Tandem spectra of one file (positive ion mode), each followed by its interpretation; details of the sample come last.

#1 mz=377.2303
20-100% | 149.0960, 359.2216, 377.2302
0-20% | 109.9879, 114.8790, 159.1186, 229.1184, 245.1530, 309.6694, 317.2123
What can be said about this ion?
Tentative composition C20H34NaO5+. This scan alone may not settle the call. Retention 279 s.

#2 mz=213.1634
20-100% | 135.0441, 157.1013 [C12H13+ (loss of C4H8)], 213.1636 [precursor]
0-20% | 107.0495, 117.0701 [C9H9+ (loss of C7H12)], 143.0857 [C11H11+ (loss of C5H10)], 145.1015 [C11H13+ (loss of C5H8)], 167.0851, 171.1167 [C13H15+ (loss of C3H6)], 185.1328 [C14H17+ (loss of C2H4)]
What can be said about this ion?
Tentative composition C16H21+. Retention 284 s.

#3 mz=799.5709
20-100% | 159.1167 [C12H15+], 355.2629 [C24H35O2+], 373.2740 [C24H37O3+]
0-20% | 107.0859 [C8H11+], 147.1167 [C11H15+], 173.1325 [C13H17+], 199.1486 [C15H19+], 337.2525 [C24H33O+], 356.2672, 391.2841 [C24H39O4+]
What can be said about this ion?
Tentative composition C48H79O9+. Another ion of the same compound would help confirm this. Retention 283 s.

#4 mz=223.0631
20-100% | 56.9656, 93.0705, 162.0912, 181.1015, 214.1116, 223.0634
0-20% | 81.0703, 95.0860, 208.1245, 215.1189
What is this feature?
Low-mass fragments fit 95.0860 C7H11+, 93.0705 C7H9+, 81.0703 C6H9+. Formula: undetermined. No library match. Retention 281 s.

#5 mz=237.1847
20-100% | 81.0704 [C6H9+], 95.0860 [C7H11+], 107.0858 [C8H11+], 109.1014 [C8H13+], 121.1014 [C9H13+], 123.1170 [C9H15+], 224.1247, 237.1844 [precursor]
0-20% | 177.1639 [C13H21+ (loss of C2H4O2)], 215.1189
Annotation?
Ion C15H25O2+, likely [M+H]+ of C15H24O2; structure open. Retention 284 s.
Chance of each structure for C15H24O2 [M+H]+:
  farnesoic acid, CC(C)=CCCC(C)=CCCC(C)=CC(=O)O, p=10%
  CC1=C(CC2CC(=O)OC2C)C(C)(C)CCC1, p=3%
  3,5,6,10-tetramethylundeca-2,4,9-trienoic acid, CC(C)=CCCC(C)C(C)=CC(C)=CC(=O)O, p=3%
  other, p=84%

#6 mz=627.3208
20-100% | 150.0914 [C9H12NO+], 166.0688 [C9H12NS+], 168.0480 [C8H10NOS+], 168.1019 [C9H14NO2+], 210.0586 [C10H12NO2S+], 275.1753 [C16H23N2O2+], 293.1860 [C16H25N2O3+], 335.1416
0-20% | 126.0915 [C7H12NO+], 233.1646 [C14H21N2O+]
Which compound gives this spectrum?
Tentative composition C33H47N4O6S+. Retention 278 s.

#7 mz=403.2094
20-100% | 385.1981 [C21H30NaO5+ (loss of H2O)], 403.2070 [precursor]
0-20% | 81.0702 [C6H9+], 95.0861 [C7H11+], 107.0861 [C8H11+], 109.1012 [C8H13+], 119.0860 [C9H11+], 149.0962 [C10H13O+], 367.2628, 386.2012
Which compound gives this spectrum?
Ion C21H32NaO6+, likely [M+Na]+ of C21H32O6; structure open. Retention 282 s.

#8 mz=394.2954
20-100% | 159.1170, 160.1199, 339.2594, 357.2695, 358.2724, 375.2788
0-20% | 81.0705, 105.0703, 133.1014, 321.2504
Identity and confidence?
Tentative composition C23H40NO4+. Another ion of the same compound would help confirm this. Retention 282 s.

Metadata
Species: Rattus norvegicus
Acquired on: Q Exactive
Material: feces
Strain: Sprague Dawley
Latitude and longitude as deposited: 42.06 N, 87.67 W
Time: time point 2
Method: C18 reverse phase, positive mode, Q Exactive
Treatment: control diet
Extract: methanol-water methanol-water (1:1)
Dataset: ONR Primary - Stool and Plasma
Tags: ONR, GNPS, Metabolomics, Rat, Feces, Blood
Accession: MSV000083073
